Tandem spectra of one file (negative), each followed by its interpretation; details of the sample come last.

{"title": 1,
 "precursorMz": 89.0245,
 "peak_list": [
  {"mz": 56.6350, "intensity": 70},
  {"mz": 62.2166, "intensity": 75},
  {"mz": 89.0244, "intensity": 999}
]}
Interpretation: Ion formula C3H5O3-; adduct and structure open. A better scan would help confirm this. Observed at 3.1 min. Collision energy 57.

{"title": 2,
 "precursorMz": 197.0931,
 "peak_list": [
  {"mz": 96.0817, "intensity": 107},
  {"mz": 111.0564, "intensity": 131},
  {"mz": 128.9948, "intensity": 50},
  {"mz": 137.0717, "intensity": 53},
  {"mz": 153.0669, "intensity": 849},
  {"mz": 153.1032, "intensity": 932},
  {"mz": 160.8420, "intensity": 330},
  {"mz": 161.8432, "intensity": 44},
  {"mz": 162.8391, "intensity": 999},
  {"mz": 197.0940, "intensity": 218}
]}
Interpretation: Mass differences fit CO2 to 153.1032. Observed at 3.1 min. Collision energy 57.

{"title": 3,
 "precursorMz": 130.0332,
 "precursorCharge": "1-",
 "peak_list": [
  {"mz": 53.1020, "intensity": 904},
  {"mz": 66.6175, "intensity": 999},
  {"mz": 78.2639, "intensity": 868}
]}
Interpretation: Ion formula probably C5H8NOS-. Another ion of the same compound would help confirm this. Some main peaks are unassigned, so the spectrum may be mixed. Observed at 3.1 min. Collision energy 57.

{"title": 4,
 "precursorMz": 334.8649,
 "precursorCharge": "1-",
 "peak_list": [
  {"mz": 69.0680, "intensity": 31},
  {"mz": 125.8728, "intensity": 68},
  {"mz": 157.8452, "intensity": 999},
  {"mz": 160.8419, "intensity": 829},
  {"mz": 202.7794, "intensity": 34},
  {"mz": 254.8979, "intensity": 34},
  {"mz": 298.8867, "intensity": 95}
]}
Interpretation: Likely inorganic or metal-containing ion. (p = 0.80). Observed at 3.2 min. Collision energy 57.

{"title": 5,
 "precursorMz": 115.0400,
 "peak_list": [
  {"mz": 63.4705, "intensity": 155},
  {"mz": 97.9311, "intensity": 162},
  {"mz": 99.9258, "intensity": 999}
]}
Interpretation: Ion formula probably C5H7O3-. Some main peaks are unassigned, so the spectrum may be mixed. Observed at 3.2 min. Collision energy 57.

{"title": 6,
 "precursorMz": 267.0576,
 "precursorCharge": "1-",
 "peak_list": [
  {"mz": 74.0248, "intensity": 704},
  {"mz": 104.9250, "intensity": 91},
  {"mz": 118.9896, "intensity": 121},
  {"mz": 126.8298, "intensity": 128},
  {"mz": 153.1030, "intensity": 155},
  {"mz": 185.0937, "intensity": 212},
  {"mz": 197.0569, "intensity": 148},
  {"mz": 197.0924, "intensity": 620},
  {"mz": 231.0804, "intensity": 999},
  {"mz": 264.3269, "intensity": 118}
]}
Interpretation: Ion formula probably C9H16ClN2O3S-. Likely class: Carboxylic acids and derivatives. (p = 0.58). Observed at 3.2 min. Collision energy 57.
Peak assignments: m/z 74.0248 C2H4NO2- | m/z 118.9896 C4H4ClO2- | m/z 153.1030 C8H13N2O- | m/z 185.0937 C8H13N2O3- (loss of CH3ClS) | m/z 197.0924 C9H13N2O3- (loss of H3ClS) | m/z 231.0804 C9H15N2O3S- (loss of HCl)

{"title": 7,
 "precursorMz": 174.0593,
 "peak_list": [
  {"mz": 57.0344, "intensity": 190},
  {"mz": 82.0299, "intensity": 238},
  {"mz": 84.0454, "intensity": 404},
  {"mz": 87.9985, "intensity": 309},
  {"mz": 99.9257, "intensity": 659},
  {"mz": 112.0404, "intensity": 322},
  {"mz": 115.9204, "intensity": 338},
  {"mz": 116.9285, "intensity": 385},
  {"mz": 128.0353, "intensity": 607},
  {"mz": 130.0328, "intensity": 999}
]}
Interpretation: Ion formula probably C7H12NO2S-. A better scan would help confirm this. (p = 0.86) The spectrum may be mixed. Observed at 3.2 min. Collision energy 57.
Peak assignments: m/z 57.0344 C3H5O- | m/z 82.0299 C4H4NO- (loss of C3H8OS) | m/z 84.0454 C4H6NO- (loss of C3H6OS) | m/z 112.0404 C5H6NO2- (loss of C2H6S) | m/z 130.0328 C5H8NOS- (loss of C2H4O)

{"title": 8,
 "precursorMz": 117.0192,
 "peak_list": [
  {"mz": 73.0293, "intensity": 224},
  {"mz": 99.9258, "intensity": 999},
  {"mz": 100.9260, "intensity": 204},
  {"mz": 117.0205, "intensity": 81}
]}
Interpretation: Likely formula C4H6O4 ([M-H]-, ion C4H5O4-). The spectrum may be mixed. Observed at 3.2 min. Collision energy 57.

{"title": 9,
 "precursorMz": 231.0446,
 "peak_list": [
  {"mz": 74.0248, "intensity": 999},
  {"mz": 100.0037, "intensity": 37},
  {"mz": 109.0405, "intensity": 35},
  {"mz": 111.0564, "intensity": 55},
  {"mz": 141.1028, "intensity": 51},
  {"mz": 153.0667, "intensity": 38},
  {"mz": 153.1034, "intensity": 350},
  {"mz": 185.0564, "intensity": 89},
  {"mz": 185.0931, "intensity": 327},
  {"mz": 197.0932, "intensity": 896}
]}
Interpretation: Ion formula probably C8H11N2O4S-. Some main peaks are unassigned, so the spectrum may be mixed. The spectrum may be mixed. Observed at 3.2 min. Collision energy 57.

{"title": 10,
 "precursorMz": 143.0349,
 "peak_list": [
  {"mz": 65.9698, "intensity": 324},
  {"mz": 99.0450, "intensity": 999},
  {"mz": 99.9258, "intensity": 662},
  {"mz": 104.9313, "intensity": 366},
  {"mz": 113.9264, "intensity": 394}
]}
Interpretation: Likely formula C6H8O4 ([M-H]-, ion C6H7O4-). Some main peaks are unassigned, so the spectrum may be mixed. Observed at 3.2 min. Collision energy 57.

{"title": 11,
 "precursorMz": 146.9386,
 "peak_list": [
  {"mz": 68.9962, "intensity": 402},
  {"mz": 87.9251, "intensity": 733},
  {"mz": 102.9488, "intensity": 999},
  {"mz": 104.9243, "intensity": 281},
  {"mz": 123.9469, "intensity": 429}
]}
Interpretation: Probably not a sample metabolite as such: iron adduct ion, FeC2H3O4-. (p = 0.96). Observed at 3.3 min. Collision energy 57.

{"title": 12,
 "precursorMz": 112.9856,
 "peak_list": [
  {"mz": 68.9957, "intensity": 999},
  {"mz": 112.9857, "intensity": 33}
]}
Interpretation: Ion formula probably C2H2NaO4-. Another ion of the same compound would help confirm this. (p = 0.70). Observed at 3.3 min. Collision energy 57.
Peak assignments: m/z 68.9957 CH2NaO2- (loss of CO2) | m/z 112.9857 C2H2NaO4- (precursor)

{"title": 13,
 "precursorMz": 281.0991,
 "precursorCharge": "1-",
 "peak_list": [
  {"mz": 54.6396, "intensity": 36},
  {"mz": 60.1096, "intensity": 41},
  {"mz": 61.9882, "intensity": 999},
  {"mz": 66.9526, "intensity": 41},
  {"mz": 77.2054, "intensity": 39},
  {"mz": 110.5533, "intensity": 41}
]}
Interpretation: Ion formula probably C9H17N2O8-. A better scan would help confirm this. (p = 0.88). Observed at 3.3 min. Collision energy 57.

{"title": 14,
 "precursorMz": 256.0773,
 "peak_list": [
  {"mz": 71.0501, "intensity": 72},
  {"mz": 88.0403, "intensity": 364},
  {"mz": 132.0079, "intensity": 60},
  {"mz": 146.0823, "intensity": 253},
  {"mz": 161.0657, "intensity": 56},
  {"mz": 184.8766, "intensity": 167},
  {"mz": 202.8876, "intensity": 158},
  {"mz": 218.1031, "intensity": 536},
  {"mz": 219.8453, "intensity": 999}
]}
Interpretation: Ion formula C9H17ClNO5-; adduct and structure open. What was isolated is the M+2 isotope of that ion. Observed at 3.3 min. Collision energy 57.

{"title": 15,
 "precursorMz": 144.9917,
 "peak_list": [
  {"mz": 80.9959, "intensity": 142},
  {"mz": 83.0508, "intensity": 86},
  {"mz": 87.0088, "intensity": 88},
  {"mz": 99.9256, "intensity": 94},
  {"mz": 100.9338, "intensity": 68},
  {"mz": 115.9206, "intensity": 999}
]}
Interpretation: Ion formula probably C3HF4O2-. A better scan would help confirm this. Some main peaks are unassigned, so the spectrum may be mixed. The spectrum may be mixed. Observed at 3.3 min. Collision energy 57.

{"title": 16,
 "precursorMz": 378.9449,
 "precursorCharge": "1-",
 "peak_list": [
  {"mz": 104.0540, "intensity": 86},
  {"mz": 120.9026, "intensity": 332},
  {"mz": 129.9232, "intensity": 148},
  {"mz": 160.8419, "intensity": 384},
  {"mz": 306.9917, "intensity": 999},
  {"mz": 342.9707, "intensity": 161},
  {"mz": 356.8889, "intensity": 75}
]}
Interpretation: Likely inorganic or metal-containing ion. (p = 0.80). Observed at 3.3 min. Collision energy 57.

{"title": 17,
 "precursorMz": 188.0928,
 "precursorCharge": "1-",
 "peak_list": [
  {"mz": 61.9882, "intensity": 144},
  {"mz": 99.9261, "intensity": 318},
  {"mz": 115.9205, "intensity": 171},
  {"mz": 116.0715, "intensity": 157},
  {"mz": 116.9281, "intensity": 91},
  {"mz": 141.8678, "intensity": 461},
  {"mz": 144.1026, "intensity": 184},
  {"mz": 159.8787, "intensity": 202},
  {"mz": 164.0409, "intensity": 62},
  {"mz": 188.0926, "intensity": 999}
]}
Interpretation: Ion formula C8H14NO4-; adduct and structure open. Observed at 3.3 min. Collision energy 57.

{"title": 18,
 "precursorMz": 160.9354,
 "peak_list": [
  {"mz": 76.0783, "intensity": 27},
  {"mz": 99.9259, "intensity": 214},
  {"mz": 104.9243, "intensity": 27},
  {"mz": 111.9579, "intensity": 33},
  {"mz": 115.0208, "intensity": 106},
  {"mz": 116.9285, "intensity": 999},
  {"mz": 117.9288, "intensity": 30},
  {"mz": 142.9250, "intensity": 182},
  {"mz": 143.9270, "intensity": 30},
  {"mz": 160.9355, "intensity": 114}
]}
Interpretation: Likely inorganic or metal-containing ion. (p = 0.80) The spectrum may be mixed. Observed at 3.4 min. Collision energy 57.

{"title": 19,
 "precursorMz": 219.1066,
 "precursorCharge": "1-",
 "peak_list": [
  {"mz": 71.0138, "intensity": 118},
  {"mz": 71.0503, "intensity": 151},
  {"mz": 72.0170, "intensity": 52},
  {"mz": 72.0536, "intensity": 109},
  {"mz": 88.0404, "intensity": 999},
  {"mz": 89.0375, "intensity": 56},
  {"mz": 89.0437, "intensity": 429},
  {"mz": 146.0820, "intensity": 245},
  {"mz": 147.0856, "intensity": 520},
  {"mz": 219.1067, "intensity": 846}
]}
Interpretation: C9H17NO5, seen as [M-H]-; assigned to pantothenic acid, CC(C)(CO)C(O)C(=O)NCCC(=O)O. Likely class: Organooxygen compounds. What was isolated is the M+1 isotope of that ion. (p = 0.90). Observed at 3.4 min. Collision energy 57.

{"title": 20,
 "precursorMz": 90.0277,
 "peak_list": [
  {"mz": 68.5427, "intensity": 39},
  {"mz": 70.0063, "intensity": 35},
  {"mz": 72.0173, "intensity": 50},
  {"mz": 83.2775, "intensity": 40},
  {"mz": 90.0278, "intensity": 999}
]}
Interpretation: Ion formula C3H5O3-; adduct and structure open. What was isolated is the M+1 isotope of that ion. Observed at 3.4 min. Collision energy 57.

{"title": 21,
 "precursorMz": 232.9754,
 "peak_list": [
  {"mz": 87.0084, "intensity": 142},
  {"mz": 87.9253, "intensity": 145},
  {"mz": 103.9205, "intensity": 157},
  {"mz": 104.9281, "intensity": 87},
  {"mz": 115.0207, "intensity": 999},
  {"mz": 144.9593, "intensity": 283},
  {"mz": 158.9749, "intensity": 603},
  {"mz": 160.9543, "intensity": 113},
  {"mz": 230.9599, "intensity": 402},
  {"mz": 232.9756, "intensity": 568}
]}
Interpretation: Likely inorganic or metal-containing ion. (p = 0.80) The spectrum may be mixed. Observed at 3.4 min. Collision energy 57.

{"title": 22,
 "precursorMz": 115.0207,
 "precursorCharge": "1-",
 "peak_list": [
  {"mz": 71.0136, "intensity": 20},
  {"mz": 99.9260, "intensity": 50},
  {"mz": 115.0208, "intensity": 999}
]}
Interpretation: Likely inorganic or metal-containing ion. A better scan would help confirm this. (p = 0.78). Observed at 3.5 min. Collision energy 57.

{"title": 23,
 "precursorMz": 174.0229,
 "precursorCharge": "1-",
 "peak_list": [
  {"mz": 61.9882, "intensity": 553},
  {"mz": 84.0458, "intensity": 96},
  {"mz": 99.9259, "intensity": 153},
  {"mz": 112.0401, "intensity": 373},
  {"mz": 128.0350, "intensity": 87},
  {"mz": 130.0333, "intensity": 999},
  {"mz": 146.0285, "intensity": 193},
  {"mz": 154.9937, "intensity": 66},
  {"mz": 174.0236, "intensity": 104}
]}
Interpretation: Ion formula probably C6H8NO3S-. A better scan would help confirm this. (p = 0.90). Observed at 3.5 min. Collision energy 57.
Peak assignments: m/z 84.0458 C4H6NO- (loss of C2H2O2S) | m/z 112.0401 C5H6NO2- (loss of CH2OS) | m/z 128.0350 C5H6NO3- (loss of CH2S) | m/z 130.0333 C5H8NOS- (loss of CO2) | m/z 146.0285 C5H8NO2S- (loss of CO) | m/z 174.0236 C6H8NO3S- (precursor)

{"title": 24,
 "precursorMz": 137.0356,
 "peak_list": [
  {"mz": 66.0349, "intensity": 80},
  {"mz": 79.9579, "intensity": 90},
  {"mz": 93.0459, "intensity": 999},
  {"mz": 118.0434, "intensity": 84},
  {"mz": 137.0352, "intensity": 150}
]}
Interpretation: Ion formula C6H5N2O2-; adduct and structure open. A better scan would help confirm this. (p = 0.98). Observed at 3.5 min. Collision energy 57.
Peak assignments: m/z 66.0349 C4H4N- (loss of C2HNO2) | m/z 93.0459 C5H5N2- (loss of CO2) | m/z 137.0352 C6H5N2O2- (precursor)

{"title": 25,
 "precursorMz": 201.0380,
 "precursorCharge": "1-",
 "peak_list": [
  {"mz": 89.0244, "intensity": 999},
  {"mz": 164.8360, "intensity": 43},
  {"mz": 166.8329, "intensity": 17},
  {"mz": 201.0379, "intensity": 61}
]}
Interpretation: Ion formula probably C6H10NaO6-. Another ion of the same compound would help confirm this. (p = 0.81). Observed at 3.5 min. Collision energy 57.
Peak assignments: m/z 89.0244 C3H5O3- | m/z 201.0379 C6H10NaO6- (precursor)

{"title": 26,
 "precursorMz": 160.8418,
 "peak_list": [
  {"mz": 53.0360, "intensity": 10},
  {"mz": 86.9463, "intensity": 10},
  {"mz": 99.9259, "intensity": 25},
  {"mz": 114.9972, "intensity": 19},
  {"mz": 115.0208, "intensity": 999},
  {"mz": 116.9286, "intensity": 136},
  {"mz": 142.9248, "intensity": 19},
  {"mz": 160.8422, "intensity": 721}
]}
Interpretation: Likely inorganic or metal-containing ion. (p = 0.80) The spectrum may be mixed. Observed at 3.5 min. Collision energy 57.

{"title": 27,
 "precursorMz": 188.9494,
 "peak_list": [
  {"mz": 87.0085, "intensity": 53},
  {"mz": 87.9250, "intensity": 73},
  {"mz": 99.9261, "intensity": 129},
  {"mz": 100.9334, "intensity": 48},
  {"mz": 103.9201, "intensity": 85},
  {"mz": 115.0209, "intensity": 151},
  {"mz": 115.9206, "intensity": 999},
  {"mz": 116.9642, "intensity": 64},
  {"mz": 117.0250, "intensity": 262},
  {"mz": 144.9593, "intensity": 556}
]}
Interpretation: Likely inorganic or metal-containing ion. (p = 0.80). Observed at 3.5 min. Collision energy 57.

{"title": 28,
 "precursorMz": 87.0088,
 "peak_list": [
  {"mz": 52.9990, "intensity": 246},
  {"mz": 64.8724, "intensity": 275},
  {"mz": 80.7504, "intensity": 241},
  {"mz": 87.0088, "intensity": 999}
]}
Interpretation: Ion formula C3H3O3-; adduct and structure open. A better scan would help confirm this. Observed at 3.5 min. Collision energy 57.

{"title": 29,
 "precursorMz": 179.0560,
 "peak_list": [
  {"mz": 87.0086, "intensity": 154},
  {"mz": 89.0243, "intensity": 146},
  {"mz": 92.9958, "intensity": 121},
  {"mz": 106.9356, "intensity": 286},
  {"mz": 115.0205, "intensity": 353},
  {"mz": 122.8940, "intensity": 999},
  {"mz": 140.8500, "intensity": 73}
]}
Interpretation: Ion formula probably C6H11O6-. Some main peaks are unassigned, so the spectrum may be mixed. Observed at 3.6 min. Collision energy 57.

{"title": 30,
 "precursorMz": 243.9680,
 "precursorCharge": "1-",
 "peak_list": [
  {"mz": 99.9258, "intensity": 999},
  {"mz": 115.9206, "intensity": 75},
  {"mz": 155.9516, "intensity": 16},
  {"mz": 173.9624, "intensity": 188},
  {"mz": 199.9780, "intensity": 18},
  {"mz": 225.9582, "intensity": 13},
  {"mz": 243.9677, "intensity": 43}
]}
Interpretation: Likely inorganic or metal-containing ion. (p = 0.80). Observed at 3.6 min. Collision energy 57.

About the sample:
Organism or sample type: Homo sapiens
Acquired on: Thermo Q Exactive HF hybrid Orbitrap
Treatment: mock infection (DMEM only)
Material: A549 cells
Time: 4 days
Strain: A549
Sample metadata: genotype: Human
Dataset: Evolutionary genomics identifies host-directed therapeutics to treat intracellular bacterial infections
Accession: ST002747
